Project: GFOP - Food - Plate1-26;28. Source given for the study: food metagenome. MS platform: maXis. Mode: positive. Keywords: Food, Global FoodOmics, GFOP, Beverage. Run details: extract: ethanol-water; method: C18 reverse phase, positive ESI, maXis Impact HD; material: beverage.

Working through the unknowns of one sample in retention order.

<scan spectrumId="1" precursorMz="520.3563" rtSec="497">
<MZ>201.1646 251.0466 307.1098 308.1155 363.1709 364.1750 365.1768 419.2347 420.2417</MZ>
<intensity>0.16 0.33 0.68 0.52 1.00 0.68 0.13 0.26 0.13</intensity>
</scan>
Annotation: [M+NH4]+ of C30H47O4P; best candidate, uncertain: bis(2,4-ditert-butylphenyl) ethyl phosphate, CCOP(=O)(Oc1ccc(C(C)(C)C)cc1C(C)(C)C)Oc1ccc(C(C)(C)C)cc1C(C)(C)C.
Fragment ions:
- m/z 251.0466 C12H12O4P+
- m/z 307.1098 C16H20O4P+
- m/z 308.1155 C16H21O4P+•
- m/z 363.1709 C20H28O4P+ (C10H23N lost)
- m/z 419.2347 C24H36O4P+ (C6H15N lost)
- m/z 420.2417 C24H37O4P+•
Structure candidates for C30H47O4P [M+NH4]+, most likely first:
- 0.65 bis(2,4-ditert-butylphenyl) ethyl phosphate, CCOP(=O)(Oc1ccc(C(C)(C)C)cc1C(C)(C)C)Oc1ccc(C(C)(C)C)cc1C(C)(C)C
- 0.35 none of these

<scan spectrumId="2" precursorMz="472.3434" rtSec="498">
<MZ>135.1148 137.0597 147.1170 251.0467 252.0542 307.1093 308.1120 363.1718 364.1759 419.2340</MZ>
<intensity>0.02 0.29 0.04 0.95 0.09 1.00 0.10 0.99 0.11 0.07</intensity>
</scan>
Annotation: Best ion formula, uncertain: C29H46NO4+. This scan alone may not settle the call. Some main peaks are unassigned, so the spectrum may be mixed.

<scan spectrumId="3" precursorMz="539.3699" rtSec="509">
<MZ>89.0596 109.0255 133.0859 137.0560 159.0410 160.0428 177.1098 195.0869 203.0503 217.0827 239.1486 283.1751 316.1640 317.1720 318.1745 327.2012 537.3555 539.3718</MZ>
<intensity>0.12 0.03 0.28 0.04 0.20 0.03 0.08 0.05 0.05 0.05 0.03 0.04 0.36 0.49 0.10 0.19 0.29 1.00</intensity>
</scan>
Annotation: Fragments with one fitting formula: 133.0859 C6H13O3+, 89.0596 C4H9O2+. Possible markers: 133.0859 (polyethylene glycol unit), 89.0596 (polyethylene glycol unit).

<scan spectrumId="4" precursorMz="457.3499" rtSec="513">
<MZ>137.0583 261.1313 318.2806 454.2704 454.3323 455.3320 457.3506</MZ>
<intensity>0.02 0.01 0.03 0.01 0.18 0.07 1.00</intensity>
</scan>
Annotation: Ion formula C24H50NaO6+; adduct and structure open. Another ion of the same compound would help confirm this.

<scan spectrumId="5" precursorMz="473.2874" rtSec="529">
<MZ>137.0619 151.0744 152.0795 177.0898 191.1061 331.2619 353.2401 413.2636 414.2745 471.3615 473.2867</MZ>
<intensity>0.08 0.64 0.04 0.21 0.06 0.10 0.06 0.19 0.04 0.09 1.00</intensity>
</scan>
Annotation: Unknown.

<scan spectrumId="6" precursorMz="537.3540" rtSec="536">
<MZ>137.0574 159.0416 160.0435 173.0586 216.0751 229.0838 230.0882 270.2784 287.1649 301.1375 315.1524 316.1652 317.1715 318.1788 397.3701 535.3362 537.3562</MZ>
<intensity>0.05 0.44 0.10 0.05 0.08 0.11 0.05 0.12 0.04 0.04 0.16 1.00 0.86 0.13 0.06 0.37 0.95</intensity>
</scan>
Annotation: Best ion formula, uncertain: C32H50NaO5+.
Fragment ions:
- m/z 137.0574 C6H10NaO2+
- m/z 159.0416 C8H8NaO2+
- m/z 173.0586 C11H9O2+
- m/z 229.0838 C12H14NaO3+
- m/z 317.1715 C17H26NaO4+
- m/z 318.1788 C17H27NaO4+•
- m/z 537.3562 C32H50NaO5+ (precursor)

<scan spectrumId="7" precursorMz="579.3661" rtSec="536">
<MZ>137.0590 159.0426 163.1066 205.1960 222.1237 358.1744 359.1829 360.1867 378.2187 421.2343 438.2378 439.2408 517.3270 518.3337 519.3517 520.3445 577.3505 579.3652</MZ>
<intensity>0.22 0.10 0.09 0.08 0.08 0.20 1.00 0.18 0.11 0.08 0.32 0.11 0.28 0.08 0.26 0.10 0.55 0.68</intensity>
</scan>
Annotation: Best ion formula, uncertain: C34H52NaO6+.
Fragment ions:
- m/z 137.0590 C8H9O2+
- m/z 358.1744 C19H27NaO5+•
- m/z 421.2343 C25H34NaO4+ (C9H18O2 lost)
- m/z 438.2378 C25H35NaO5+•
- m/z 517.3270 C32H46NaO4+ (C2H6O2 lost)
- m/z 579.3652 C34H52NaO6+ (precursor)

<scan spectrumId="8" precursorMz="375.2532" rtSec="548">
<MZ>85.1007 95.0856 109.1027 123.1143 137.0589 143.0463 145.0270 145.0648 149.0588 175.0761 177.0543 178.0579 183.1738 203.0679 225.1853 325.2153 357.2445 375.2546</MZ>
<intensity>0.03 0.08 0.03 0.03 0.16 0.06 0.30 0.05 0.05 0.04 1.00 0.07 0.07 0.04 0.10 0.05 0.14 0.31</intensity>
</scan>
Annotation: [M+H]+ of C23H34O4; a weak lead is CCCCCCCCCCCC(=O)C=C(O)C=Cc1ccc(O)c(OC)c1 or something close to it.
Fragment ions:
- m/z 95.0856 C7H11+
- m/z 137.0589 C8H9O2+
- m/z 145.0648 C10H9O+
- m/z 149.0588 C9H9O2+
- m/z 177.0543 C10H9O3+ (C13H26O lost)
- m/z 183.1738 C12H23O+ (C11H12O3 lost)
- m/z 225.1853 C14H25O2+ (C9H10O2 lost)
- m/z 325.2153 C22H29O2+ (CH6O2 lost)
- m/z 375.2546 C23H35O4+ (precursor)
Structure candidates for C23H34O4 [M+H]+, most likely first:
- 0.65 CCCCCCCCCCCC(=O)C=C(O)C=Cc1ccc(O)c(OC)c1
- 0.35 none of these

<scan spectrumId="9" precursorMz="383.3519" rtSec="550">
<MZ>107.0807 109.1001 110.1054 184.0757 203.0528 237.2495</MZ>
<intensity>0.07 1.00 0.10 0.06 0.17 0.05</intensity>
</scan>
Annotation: C24H47O3+; most likely C24H46O3 as [M+H]+. No structure assigned. This scan alone may not settle the call.
Fragment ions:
- m/z 109.1001 C8H13+

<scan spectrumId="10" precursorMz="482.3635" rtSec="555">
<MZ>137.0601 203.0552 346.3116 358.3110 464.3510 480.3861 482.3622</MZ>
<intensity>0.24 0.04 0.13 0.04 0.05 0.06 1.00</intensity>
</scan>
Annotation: Losses from the precursor: H2O to 464.3510. Fragments with one fitting formula: 137.0601 C8H9O2+.

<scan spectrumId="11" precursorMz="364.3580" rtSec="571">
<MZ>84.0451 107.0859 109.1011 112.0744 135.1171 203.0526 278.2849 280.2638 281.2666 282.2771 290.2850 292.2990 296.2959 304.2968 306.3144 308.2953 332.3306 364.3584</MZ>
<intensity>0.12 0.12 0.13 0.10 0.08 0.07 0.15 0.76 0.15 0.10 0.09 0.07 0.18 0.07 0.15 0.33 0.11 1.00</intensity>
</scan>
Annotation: Losses from the precursor: CH4O to 332.3306, C4H8 to 308.2953, C5H8 to 296.2959. Formula candidates: C24H46NO+ 0.65. Top candidate: [M+H]+ of C24H45NO. Assuming C24H46NO+: fragments: 332.3306 C23H42N+, 308.2953 C20H38NO+, 306.3144 C21H40N+, 292.2990 C20H38N+, 280.2638 C18H34NO+, 278.2849 C19H36N+, 135.1171 C10H15+, 112.0744 C6H10NO+, 109.1011 C8H13+, 107.0859 C8H11+, 84.0451 C4H6NO+.

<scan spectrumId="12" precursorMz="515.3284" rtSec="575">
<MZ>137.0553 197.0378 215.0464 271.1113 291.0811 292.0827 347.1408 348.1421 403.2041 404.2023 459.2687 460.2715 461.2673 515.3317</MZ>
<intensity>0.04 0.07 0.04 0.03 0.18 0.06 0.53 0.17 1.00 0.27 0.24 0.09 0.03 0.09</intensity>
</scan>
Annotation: C31H48O4P+; most likely C31H47O4P as [M+H]+. No structure assigned.
Fragment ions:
- m/z 215.0464 C9H12O4P+
- m/z 347.1408 C19H24O4P+ (C12H24 lost)
- m/z 403.2041 C23H32O4P+ (C8H16 lost)
- m/z 515.3317 C31H48O4P+ (precursor)
Structure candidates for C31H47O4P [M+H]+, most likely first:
- 0.06 CC(=O)CP(=O)(Oc1ccc(C(C)(C)C)cc1C(C)(C)C)Oc1ccc(C(C)(C)C)cc1C(C)(C)C (in silico)
- 0.06 CC(C)(C)c1cc2c(c(C(C)(C)C)c1)OP(=O)(O)Oc1c(cc(C(C)(C)C)cc1C(C)(C)C)CCC2
- 0.88 none of these

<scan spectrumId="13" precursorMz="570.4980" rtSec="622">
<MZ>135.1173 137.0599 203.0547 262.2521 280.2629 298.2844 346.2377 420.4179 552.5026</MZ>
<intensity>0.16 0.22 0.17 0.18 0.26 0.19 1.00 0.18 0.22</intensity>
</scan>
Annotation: Fragments with one fitting formula: 137.0599 C8H9O2+, 135.1173 C10H15+.

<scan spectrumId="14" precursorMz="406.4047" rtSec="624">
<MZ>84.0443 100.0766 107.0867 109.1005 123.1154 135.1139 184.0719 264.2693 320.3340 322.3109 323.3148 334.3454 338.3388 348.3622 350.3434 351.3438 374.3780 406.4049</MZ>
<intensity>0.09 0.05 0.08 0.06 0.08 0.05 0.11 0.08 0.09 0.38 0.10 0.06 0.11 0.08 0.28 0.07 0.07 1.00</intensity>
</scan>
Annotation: Losses from the precursor: CH4O to 374.3780. Fragments with one fitting formula: 109.1005 C8H13+, 84.0443 C4H6NO+. Possible markers: 84.0443 (glutamate or glutamine fragment).

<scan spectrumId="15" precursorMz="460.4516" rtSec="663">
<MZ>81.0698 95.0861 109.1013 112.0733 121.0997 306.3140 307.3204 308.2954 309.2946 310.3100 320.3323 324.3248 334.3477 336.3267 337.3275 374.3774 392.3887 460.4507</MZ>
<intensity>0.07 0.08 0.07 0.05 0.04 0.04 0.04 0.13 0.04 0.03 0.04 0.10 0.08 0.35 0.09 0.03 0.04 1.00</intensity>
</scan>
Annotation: Best ion formula, uncertain: C31H58NO+.
Fragment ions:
- m/z 81.0698 C6H9+
- m/z 95.0861 C7H11+
- m/z 109.1013 C8H13+
- m/z 306.3140 C21H40N+ (C10H18O lost)
- m/z 308.2954 C20H38NO+ (C11H20 lost)
- m/z 310.3100 C20H40NO+ (C11H18 lost)
- m/z 324.3248 C21H42NO+ (C10H16 lost)
- m/z 336.3267 C22H42NO+ (C9H16 lost)
- m/z 374.3774 C26H48N+ (C5H10O lost)
- m/z 392.3887 C26H50NO+ (C5H8 lost)
- m/z 460.4507 C31H58NO+ (precursor)
Structure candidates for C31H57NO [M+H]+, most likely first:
- 0.11 N-hexadecyl-3,7,11-trimethyldodeca-2,6,10-trienamide, CCCCCCCCCCCCCCCCNC(=O)C=C(C)CCC=C(C)CCC=C(C)C
- 0.89 none of these

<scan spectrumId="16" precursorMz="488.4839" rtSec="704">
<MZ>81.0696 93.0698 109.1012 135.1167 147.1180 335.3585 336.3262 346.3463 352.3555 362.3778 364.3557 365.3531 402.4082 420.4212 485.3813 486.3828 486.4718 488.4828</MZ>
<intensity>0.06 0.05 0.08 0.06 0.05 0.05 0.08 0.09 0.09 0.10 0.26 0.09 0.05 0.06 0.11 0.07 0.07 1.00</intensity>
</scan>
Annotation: Losses from the precursor: C5H8 to 420.4212. Fragments with one fitting formula: 135.1167 C10H15+, 109.1012 C8H13+, 93.0698 C7H9+, 81.0696 C6H9+.

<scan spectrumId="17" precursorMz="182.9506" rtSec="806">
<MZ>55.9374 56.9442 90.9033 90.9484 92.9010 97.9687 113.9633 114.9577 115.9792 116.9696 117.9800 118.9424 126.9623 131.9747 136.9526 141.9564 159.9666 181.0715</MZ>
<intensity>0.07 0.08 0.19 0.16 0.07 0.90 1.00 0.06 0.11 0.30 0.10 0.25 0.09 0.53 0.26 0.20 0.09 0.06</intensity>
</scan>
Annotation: Likely inorganic or metal-containing ion.
